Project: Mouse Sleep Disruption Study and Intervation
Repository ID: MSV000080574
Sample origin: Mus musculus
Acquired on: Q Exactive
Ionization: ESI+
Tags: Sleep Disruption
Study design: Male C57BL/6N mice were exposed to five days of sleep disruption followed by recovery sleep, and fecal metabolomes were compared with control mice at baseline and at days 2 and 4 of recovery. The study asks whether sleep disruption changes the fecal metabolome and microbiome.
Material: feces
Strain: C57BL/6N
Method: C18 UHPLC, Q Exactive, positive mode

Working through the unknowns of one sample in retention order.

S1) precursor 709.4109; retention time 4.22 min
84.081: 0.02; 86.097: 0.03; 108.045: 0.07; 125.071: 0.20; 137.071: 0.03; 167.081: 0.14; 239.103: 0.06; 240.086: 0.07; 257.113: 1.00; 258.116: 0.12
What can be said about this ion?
Ranked ion formulas (unconfirmed): C33H61N2O14+, score 0.15. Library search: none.

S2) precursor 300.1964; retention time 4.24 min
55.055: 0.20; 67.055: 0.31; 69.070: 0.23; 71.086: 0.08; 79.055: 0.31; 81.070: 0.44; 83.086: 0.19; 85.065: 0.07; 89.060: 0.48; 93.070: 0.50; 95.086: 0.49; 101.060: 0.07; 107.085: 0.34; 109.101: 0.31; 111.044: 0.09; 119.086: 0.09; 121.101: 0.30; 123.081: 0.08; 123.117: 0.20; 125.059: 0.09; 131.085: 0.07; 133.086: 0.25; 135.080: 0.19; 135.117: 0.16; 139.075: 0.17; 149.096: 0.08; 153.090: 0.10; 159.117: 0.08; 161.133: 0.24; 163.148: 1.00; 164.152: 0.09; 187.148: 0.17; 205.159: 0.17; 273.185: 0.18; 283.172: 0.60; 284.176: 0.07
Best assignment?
Tentative composition C19H26NO2+.
Peaks: 55.055 = C4H7+; 67.055 = C5H7+; 69.070 = C5H9+; 71.086 = C5H11+; 79.055 = C6H7+; 81.070 = C6H9+; 83.086 = C6H11+; 85.065 = C5H9O+; 93.070 = C7H9+; 95.086 = C7H11+; 101.060 = C5H9O2+ (loss of C14H17N); 107.085 = C8H11+ (loss of C11H15NO2); 109.101 = C8H13+ (loss of C11H13NO2); 111.044 = C6H7O2+ (loss of C13H19N); 119.086 = C9H11+ (loss of C10H15NO2); 123.081 = C8H11O+ (loss of C11H15NO); 123.117 = C9H15+ (loss of C10H11NO2); 125.059 = C7H9O2+ (loss of C12H17N); 131.085 = C10H11+ (loss of C9H15NO2); 135.080 = C9H11O+ (loss of C10H15NO); 135.117 = C10H15+ (loss of C9H11NO2); 139.075 = C8H11O2+ (loss of C11H15N); 149.096 = C10H13O+ (loss of C9H13NO); 159.117 = C12H15+ (loss of C7H11NO2); 161.133 = C12H17+ (loss of C7H9NO2); 163.148 = C12H19+ (loss of C7H7NO2); 187.148 = C14H19+ (loss of C5H7NO2); 205.159 = C14H21O+ (loss of C5H5NO); 273.185 = C18H25O2+ (loss of HCN)

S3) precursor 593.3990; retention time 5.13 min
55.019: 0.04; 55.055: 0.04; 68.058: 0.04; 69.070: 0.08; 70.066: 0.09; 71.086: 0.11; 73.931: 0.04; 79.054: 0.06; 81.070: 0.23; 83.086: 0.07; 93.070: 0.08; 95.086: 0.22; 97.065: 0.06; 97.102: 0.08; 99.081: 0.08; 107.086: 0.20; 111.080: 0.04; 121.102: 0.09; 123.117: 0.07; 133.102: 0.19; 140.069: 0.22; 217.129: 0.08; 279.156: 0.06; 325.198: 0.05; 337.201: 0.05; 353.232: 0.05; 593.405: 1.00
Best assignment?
By mass alone: 133.102 C10H13+, 123.117 C9H15+, 107.086 C8H11+, 99.081 C6H11O+, 97.102 C7H13+, 97.065 C6H9O+, 95.086 C7H11+, 93.070 C7H9+, 83.086 C6H11+, 81.070 C6H9+, 79.054 C6H7+, 71.086 C5H11+, 70.066 C4H8N+, 69.070 C5H9+, 55.055 C4H7+, 55.019 C3H3O+. Possible markers: 70.066 (proline immonium). No formula scored well. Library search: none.
